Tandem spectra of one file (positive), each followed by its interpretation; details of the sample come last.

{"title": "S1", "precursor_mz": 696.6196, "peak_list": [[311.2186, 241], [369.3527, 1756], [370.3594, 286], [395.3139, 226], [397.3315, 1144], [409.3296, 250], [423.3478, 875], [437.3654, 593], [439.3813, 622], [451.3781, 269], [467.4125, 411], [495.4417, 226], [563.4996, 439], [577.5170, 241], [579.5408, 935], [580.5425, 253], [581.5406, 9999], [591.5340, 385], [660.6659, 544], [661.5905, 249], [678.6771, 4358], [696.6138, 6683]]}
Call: Tentative composition C42H82NO6+. tR 9.0 min.
Peaks:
- 369.3527 C27H45+
- 397.3315 C24H45O4+
- 423.3478 C26H47O4+
- 437.3654 C27H49O4+
- 439.3813 C27H51O4+
- 467.4125 C29H55O4+
- 696.6138 C42H82NO6+ (precursor)

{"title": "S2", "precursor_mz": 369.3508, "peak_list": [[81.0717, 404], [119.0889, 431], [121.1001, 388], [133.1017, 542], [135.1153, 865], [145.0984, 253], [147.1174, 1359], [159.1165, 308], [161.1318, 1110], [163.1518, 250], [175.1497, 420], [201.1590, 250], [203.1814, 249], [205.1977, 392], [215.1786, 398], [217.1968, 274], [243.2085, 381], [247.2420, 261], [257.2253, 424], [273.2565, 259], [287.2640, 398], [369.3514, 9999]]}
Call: Composition C27H45+; not identified further. A better scan would help confirm this. tR 10.4 min.

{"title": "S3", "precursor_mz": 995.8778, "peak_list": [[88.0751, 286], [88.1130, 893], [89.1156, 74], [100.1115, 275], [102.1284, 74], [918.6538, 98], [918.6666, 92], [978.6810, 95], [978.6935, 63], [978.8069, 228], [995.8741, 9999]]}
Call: Tentative composition C63H115N2O6+. Another ion of the same compound would help confirm this. tR 10.4 min.
Peaks:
- 88.0751 C4H10NO+
- 88.1130 C5H14N+
- 100.1115 C6H14N+
- 102.1284 C6H16N+
- 995.8741 C63H115N2O6+ (precursor)

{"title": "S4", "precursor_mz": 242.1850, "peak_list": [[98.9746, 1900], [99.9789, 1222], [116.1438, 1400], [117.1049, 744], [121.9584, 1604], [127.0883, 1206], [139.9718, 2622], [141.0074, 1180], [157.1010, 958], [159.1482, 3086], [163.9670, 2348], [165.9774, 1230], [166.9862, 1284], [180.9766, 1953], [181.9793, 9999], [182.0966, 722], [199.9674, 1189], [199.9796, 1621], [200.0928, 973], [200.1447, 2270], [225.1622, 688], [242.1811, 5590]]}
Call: Small ions: 116.1438 C7H18N+. No formula scored well. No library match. tR 11.4 min.

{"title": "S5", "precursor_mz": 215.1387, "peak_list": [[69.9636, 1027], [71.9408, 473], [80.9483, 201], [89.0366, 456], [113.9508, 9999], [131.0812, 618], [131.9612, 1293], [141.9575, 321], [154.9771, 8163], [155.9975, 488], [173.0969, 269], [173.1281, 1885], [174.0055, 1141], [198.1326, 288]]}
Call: Tentative composition C10H19N2O3+. This spectrum alone may not be enough to confirm it. Some main peaks are unassigned, so the spectrum may be mixed. tR 12.6 min.

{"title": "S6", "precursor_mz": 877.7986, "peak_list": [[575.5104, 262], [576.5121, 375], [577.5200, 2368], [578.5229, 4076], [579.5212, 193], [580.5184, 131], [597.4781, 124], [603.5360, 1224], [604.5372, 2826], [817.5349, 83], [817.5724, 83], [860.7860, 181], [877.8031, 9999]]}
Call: Tentative composition C55H106NO6+. What was isolated is the M+1 isotope of that ion. tR 12.8 min.

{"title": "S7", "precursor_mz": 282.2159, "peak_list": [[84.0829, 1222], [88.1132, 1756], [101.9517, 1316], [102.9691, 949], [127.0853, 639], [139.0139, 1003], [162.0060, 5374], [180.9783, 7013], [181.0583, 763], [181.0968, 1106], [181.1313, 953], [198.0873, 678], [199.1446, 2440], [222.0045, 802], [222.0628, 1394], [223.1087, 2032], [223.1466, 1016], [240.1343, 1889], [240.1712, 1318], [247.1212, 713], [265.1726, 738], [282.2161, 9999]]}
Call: Small ions: 88.1132 C5H14N+. No formula scored well. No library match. tR 14.3 min.

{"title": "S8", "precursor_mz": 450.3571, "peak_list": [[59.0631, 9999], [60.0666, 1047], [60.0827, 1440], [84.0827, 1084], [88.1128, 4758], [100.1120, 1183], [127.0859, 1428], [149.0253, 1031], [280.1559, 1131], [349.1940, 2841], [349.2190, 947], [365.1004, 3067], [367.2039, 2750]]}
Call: Small ions: 100.1120 C6H14N+, 88.1128 C5H14N+. No formula scored well. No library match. tR 14.8 min.

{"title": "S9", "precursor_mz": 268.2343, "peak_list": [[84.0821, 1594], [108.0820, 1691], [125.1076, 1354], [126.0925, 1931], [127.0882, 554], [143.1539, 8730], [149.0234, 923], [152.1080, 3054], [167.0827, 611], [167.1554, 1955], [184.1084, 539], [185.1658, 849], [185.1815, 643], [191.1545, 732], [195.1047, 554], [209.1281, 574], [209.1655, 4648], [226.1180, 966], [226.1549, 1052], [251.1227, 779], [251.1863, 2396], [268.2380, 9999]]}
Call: Small ions: 143.1539 C8H19N2+. No formula scored well. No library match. tR 15.3 min.

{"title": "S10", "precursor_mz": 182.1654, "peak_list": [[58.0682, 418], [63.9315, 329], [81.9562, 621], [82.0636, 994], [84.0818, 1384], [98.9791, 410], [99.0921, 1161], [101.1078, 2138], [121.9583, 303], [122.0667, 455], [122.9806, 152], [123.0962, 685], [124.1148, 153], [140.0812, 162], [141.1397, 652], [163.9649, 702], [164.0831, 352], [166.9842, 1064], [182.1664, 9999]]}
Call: Tentative composition C10H20N3+. tR 15.6 min.

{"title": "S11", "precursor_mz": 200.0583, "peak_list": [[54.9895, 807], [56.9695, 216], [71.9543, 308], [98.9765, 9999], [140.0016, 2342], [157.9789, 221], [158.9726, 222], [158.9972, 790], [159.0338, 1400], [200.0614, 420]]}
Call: Likely calcium adduct ion: CaC7H14NO3+. tR 16.9 min.

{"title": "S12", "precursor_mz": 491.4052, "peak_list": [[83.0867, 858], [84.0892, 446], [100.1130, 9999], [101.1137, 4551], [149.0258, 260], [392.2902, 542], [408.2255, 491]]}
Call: Small ions: 100.1130 C6H14N+, 83.0867 C6H11+. No formula scored well. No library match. tR 17.4 min.

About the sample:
Sample origin: Homo sapiens
Sample: method: reversed-phase LC-MS, positive mode, QTOF; treatment: rest; clinical group: healthy control; material: plasma
Study: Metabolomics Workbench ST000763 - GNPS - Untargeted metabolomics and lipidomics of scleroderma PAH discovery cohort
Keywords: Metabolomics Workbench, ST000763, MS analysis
